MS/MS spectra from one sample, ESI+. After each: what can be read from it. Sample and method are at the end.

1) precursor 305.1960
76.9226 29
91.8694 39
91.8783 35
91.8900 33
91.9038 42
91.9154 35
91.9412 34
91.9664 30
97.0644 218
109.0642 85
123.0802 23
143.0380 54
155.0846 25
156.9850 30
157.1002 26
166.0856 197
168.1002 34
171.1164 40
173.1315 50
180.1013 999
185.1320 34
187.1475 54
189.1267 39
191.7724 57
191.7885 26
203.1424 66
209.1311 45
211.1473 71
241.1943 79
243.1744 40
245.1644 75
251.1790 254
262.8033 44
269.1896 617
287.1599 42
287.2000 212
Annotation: No annotation. Observed at 6.9 min.

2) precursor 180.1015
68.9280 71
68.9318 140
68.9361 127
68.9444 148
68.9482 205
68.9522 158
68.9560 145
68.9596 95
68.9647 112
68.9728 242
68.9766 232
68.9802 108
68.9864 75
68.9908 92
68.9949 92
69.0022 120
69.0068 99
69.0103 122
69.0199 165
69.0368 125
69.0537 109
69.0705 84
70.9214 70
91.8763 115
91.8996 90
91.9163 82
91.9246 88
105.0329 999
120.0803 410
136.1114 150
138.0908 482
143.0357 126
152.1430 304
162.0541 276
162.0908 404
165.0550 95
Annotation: Ion C10H14NO2+, likely [M+H]+ of C10H13NO2; structure open. Some main peaks are unassigned, so the spectrum may be mixed. Observed at 6.9 min.

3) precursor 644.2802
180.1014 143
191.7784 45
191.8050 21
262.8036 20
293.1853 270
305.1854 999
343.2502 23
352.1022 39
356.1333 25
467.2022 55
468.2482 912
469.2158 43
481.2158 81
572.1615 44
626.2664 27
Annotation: Mass differences fit C6H8O6 to 468.2482. Tentative formulas, best first: C32H42N3O11+ 0.35. Observed at 7.1 min.

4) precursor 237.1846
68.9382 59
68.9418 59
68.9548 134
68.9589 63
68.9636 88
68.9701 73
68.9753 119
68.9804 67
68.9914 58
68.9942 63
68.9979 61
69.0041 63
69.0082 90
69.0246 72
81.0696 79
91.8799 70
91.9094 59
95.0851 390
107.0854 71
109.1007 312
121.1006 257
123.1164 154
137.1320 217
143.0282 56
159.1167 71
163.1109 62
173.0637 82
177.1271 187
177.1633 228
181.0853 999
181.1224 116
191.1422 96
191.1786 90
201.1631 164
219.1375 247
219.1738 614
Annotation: Ion formula C15H25O2+; adduct and structure open. Estimated probability 0.99. Observed at 7.7 min.
Assigned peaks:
  219.1738 = C15H23O+
  201.1631 = C15H21+
  191.1786 = C14H23+
  191.1422 = C13H19O+
  181.1224 = C11H17O2+
  177.1633 = C13H21+
  177.1271 = C12H17O+
  163.1109 = C11H15O+
  159.1167 = C12H15+
  137.1320 = C10H17+
  123.1164 = C9H15+
  121.1006 = C9H13+
  109.1007 = C8H13+
  107.0854 = C8H11+
  95.0851 = C7H11+
  81.0696 = C6H9+
  68.9979 = C3HO2+

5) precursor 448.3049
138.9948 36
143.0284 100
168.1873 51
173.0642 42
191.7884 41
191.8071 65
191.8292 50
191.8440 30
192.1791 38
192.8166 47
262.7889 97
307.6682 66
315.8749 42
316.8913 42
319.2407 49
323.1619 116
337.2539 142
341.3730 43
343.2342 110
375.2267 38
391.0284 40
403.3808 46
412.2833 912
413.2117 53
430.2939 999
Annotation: Ion C26H42NO5+, likely [M+H]+ of C26H41NO5; structure open. Class: Steroids and steroid derivatives. Estimated probability 0.81. Observed at 7.8 min.
Assigned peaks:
  430.2939 = C26H40NO4+
  412.2833 = C26H38NO3+
  319.2407 = C24H31+

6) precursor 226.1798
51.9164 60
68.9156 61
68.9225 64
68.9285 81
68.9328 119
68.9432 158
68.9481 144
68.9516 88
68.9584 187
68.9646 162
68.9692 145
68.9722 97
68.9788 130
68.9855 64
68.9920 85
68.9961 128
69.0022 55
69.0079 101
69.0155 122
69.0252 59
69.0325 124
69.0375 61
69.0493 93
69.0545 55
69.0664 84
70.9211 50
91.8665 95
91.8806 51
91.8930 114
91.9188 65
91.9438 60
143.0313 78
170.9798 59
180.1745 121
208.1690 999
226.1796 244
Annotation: Ion formula C13H24NO2+; adduct and structure open. Observed at 8.4 min.

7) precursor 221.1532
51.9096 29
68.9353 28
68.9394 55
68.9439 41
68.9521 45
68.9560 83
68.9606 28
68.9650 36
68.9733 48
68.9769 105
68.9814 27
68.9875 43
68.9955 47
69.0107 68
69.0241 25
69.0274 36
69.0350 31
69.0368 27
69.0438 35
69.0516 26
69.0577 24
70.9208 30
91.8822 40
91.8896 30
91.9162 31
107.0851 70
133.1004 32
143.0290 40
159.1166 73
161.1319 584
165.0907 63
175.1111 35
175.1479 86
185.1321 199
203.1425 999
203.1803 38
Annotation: Ion C14H21O2+, likely [M+H]+ of C14H20O2; structure open. Estimated probability 0.75. Observed at 8.4 min.
Assigned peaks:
  203.1425 = C14H19O+
  185.1321 = C14H17+
  175.1479 = C13H19+
  165.0907 = C10H13O2+
  161.1319 = C12H17+
  159.1166 = C12H15+
  107.0851 = C8H11+

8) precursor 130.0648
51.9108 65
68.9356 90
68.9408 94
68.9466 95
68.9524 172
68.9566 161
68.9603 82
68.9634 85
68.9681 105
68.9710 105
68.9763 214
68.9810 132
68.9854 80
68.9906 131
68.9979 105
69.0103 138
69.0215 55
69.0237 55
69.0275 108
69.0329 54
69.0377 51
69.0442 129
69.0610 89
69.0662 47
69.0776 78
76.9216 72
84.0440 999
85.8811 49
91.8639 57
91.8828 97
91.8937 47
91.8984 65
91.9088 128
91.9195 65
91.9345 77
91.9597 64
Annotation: No confident match or formula. Observed at 8.7 min.

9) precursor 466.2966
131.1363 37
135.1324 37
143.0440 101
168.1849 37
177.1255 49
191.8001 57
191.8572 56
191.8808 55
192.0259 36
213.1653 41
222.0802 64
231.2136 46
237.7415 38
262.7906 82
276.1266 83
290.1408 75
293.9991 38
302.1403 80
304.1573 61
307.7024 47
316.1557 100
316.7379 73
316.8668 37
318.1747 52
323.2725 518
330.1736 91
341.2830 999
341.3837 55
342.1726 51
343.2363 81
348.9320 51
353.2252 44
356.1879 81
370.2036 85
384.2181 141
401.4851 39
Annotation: Ion formula probably C26H44NO4S+. Class: Steroids and steroid derivatives. Estimated probability 0.90. Observed at 9.0 min.
Assigned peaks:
  384.2181 = C20H34NO4S+
  370.2036 = C19H32NO4S+
  356.1879 = C18H30NO4S+
  342.1726 = C17H28NO4S+
  341.2830 = C24H37O+
  330.1736 = C16H28NO4S+
  323.2725 = C24H35+
  304.1573 = C14H26NO4S+
  302.1403 = C14H24NO4S+
  290.1408 = C13H24NO4S+
  276.1266 = C12H22NO4S+
  231.2136 = C14H31S+

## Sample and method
Organism: Homo sapiens
MS platform: LTQ Orbitrap
This injection: method: positive ionization, DDA, LTQ Orbitrap; material: urine; treatment: bilberry (Vaccinium myrtillus) supplement; time: 120 min
Title: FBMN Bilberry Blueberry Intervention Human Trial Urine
